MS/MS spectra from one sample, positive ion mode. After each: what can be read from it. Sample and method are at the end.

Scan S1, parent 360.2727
163.074:100[C10H11O2+] 170.153:52[C10H20NO+] 360.269:30 210.146:17 170.109:15 214.144:13[C11H20NO3+] 228.158:12[C12H22NO3+] 164.073:10 215.146:9 196.109:8
Ion formula probably C19H38NO5+. This scan alone may not settle the call. RT 252 s.

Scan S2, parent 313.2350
149.059:100[C9H9O2+] 186.148:38 149.032:12 155.109:11 168.141:11 295.225:10[C18H31O3+] 295.200:10 275.195:10 105.036:9 293.218:8
Ion formula probably C18H33O4+. This scan alone may not settle the call. RT 253 s.

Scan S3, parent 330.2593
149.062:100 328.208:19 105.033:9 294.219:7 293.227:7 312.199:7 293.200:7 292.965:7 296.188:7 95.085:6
Ion formula probably C18H36NO4+. This scan alone may not settle the call. Some main peaks are unassigned, so the spectrum may be mixed. RT 253 s.

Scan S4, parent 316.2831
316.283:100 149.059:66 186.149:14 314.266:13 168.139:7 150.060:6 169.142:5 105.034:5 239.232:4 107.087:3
Ion formula probably C18H38NO3+. This scan alone may not settle the call. RT 254 s.

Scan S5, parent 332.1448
149.060:100[C9H9O2+] 105.037:21 149.027:19 150.056:13[C8H8NO2+] 315.121:13[C18H19O5+] 202.084:11 101.061:7[C5H9O2+] 259.076:7 296.227:7 256.100:7[C15H14NO3+]
Ion formula probably C18H22NO5+. This scan alone may not settle the call. RT 254 s.

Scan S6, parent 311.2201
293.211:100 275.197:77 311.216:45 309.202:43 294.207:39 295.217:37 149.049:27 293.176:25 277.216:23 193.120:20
Ion formula probably C18H31O4+. RT 254 s.

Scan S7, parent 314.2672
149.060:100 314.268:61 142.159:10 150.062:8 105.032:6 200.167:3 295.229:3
C18H36NO3+; most likely C18H35NO3 as [M+H]+. No structure assigned. RT 257 s.

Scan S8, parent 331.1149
149.059:100[C9H9O2+] 331.115:88[precursor] 177.089:32[C11H13O2+] 293.208:12 315.121:11 294.225:9 329.179:9 133.102:8[C10H13+] 95.088:8 211.131:7
C18H19O6+; most likely C18H18O6 as [M+H]+. No structure assigned. This scan alone may not settle the call. RT 257 s.

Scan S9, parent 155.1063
109.101:100[C8H13+] 155.106:56[precursor] 137.098:12 110.106:7 109.062:6 95.085:6[C7H11+] 95.050:5[C6H7O+] 127.115:4 137.078:3
C9H15O2+; most likely C9H14O2 as [M+H]+. No structure assigned. This scan alone may not settle the call. RT 258 s.
Ranked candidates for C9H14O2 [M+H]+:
0.34 4-methyl-2-propan-2-yl-2,3-dihydropyran-6-one, CC1=CC(=O)OC(C(C)C)C1
0.14 2-nonen-4-olide, CCCCCC1C=CC(=O)O1
0.03 2-butan-2-yl-2,3-dihydropyran-6-one, CCC(C)C1CC=CC(=O)O1
0.03 2-butyl-3-methyl-2H-furan-5-one, CCCCC1OC(=O)C=C1C
0.03 2-(3-methylcyclohexen-1-yl)acetic acid, CC1C=C(CC(=O)O)CCC1
0.43 other

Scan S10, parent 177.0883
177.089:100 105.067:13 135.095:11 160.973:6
Ion formula probably C9H14NaO2+. RT 258 s.

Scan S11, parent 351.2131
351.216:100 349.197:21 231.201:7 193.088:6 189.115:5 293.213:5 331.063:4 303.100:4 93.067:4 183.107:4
Ion formula probably C20H31O5+. This scan alone may not settle the call. RT 258 s.

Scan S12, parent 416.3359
416.337:100[precursor] 302.232:49[C16H32NO4+] 130.122:25[C7H16NO+] 230.209:16[C13H28NO2+] 261.110:14 189.106:11 303.237:8 97.103:6[C7H13+] 125.088:5 227.129:4[C12H19O4+]
Ion formula probably C23H46NO5+. This scan alone may not settle the call. RT 259 s.

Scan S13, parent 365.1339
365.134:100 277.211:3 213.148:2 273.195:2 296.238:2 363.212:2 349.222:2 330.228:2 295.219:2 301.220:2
Ion formula probably C20H22NaO5+. This ion alone may not settle the call. RT 261 s.

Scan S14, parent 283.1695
107.050:100[C7H7O+] 189.131:39 108.054:16 265.254:8 247.237:7 190.134:6 189.104:5 181.161:5 108.070:5 133.069:5
Ion formula probably C19H23O2+. RT 261 s.

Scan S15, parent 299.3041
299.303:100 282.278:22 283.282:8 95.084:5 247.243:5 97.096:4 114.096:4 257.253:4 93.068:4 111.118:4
[M+H]+ of C18H38N2O; a weak lead is N-(4-aminobutyl)tetradecanamide, CCCCCCCCCCCCCC(=O)NCCCCN or something close to it. RT 265 s.

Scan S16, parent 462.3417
462.341:100[precursor] 444.332:70[C24H46NO6+] 445.336:17 162.077:15[C6H12NO4+] 261.103:10 168.065:8[C8H10NO3+] 426.322:6[C24H44NO5+] 105.068:5 288.223:5 144.063:4
Ion formula probably C24H48NO7+. RT 265 s.

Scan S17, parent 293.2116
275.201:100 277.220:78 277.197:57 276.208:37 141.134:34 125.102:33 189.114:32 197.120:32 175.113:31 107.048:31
Neutral losses: H2O to 275.201. RT 266 s.

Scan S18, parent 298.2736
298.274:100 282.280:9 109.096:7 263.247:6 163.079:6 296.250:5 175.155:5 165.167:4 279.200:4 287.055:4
Ion formula probably C18H36NO2+. RT 266 s.

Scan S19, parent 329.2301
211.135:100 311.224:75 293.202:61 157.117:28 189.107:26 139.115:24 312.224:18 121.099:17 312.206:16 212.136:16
Ion formula probably C18H33O5+. This scan alone may not settle the call. Some main peaks are unassigned, so the spectrum may be mixed. RT 267 s.

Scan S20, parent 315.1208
149.060:100[C9H9O2+ (*CCOC(=O)c1ccccc1)] 150.064:11 105.036:11 313.318:6 163.077:4[C10H11O2+] 296.229:4 295.230:4 277.187:3
[M+H]+ of C18H18O5, probably Diethylene glycol dibenzoate, O=C(OCCOCCOC(=O)c1ccccc1)c1ccccc1. This scan alone may not settle the call. RT 272 s.
Ranked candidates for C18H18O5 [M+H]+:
0.87 Diethylene glycol dibenzoate, O=C(OCCOCCOC(=O)c1ccccc1)c1ccccc1
0.13 other

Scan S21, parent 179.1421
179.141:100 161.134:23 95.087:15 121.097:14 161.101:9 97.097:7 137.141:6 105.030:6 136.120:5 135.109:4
Ion formula C12H19O+; adduct and structure open. RT 272 s.

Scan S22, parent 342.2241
163.074:100[C10H11O2+] 342.228:75[precursor] 325.198:17[C18H29O5+] 111.082:16 172.127:15 240.225:13 105.032:12[C7H5O+] 149.061:11[C9H9O2+] 170.107:11 249.076:8
Ion formula probably C18H32NO5+. This scan alone may not settle the call. RT 274 s.

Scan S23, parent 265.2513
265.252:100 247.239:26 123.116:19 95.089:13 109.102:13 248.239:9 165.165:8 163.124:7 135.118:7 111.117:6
Ion formula C18H33O+; adduct and structure open. RT 275 s.

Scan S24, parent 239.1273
163.074:100[C10H11O2+] 221.152:26 117.091:21[C6H13O2+] 239.131:14[precursor] 105.036:12 177.128:12[C12H17O+] 164.066:11 93.065:7 161.136:7 223.168:6
C13H19O4+; most likely C13H18O4 as [M+H]+. No structure assigned. RT 280 s.
Ranked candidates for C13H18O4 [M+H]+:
0.14 1-(2-hydroxypropoxy)propan-2-yl benzoate, CC(O)COCC(C)OC(=O)c1ccccc1
0.07 1-(1-hydroxypropan-2-yloxy)propan-2-yl benzoate, CC(CO)OCC(C)OC(=O)c1ccccc1
0.79 other

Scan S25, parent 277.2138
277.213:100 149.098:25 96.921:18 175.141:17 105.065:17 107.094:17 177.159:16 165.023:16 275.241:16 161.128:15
Ion formula C18H29O2+; adduct and structure open. This scan alone may not settle the call. Some main peaks are unassigned, so the spectrum may be mixed. RT 281 s.

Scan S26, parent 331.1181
165.055:100[C9H9O3+] 149.061:61[C9H9O2+] 313.194:24 189.110:21 293.200:12 153.094:9 125.097:9[C8H13O+] 315.205:8 105.037:8 190.114:8
C18H19O6+; most likely C18H18O6 as [M+H]+. No structure assigned. Likely class: Benzene and substituted derivatives. This scan alone may not settle the call. RT 283 s.
Ranked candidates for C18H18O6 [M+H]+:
0.07 O=C(OCCOCCOC(=O)c1ccc(O)cc1)c1ccccc1 (in silico)
0.04 O=C(OCCOCCOC(=O)c1ccccc1O)c1ccccc1 (in silico)
0.89 other

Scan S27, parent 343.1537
163.074:100[C10H11O2+] 105.035:22[C7H5O+] 164.080:18 291.198:6 179.104:5 183.101:5[C10H15O3+] 146.097:4 227.129:4[C12H19O4+] 91.051:4 324.224:4
Tentatively Di(propylene glycol) dibenzoate, CC(COCC(C)OC(=O)c1ccccc1)OC(=O)c1ccccc1 (C20H22O5, [M+H]+). This scan alone may not settle the call. RT 284 s.
Ranked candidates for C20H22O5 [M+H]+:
0.56 Di(propylene glycol) dibenzoate, CC(COCC(C)OC(=O)c1ccccc1)OC(=O)c1ccccc1
0.04 2-(2-benzoyloxypropoxy)propyl benzoate, CC(COC(=O)c1ccccc1)OCC(C)OC(=O)c1ccccc1
0.40 other

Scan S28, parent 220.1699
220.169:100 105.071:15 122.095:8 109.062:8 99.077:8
Ion formula C14H22NO+; adduct and structure open. RT 285 s.

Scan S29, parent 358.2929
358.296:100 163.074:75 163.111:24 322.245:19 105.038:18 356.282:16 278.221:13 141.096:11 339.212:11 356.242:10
Tentative formulas, best first: C20H40NO4+ (33% of fragment height). RT 285 s.

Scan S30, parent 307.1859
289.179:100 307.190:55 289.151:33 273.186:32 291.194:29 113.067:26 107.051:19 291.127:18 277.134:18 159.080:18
Ion formula probably C18H27O4+. This scan alone may not settle the call. Some main peaks are unassigned, so the spectrum may be mixed. RT 285 s.

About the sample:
Species: Homo sapiens
Mass spectrometer: maXis
Preparation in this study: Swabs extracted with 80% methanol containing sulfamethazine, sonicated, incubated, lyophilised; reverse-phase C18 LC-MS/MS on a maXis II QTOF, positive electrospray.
Treatment: decomposition of donor body outdoors
Material: skin swab
Clinical group: deceased
Method: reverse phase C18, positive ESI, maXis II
Extract: 80% methanol
Data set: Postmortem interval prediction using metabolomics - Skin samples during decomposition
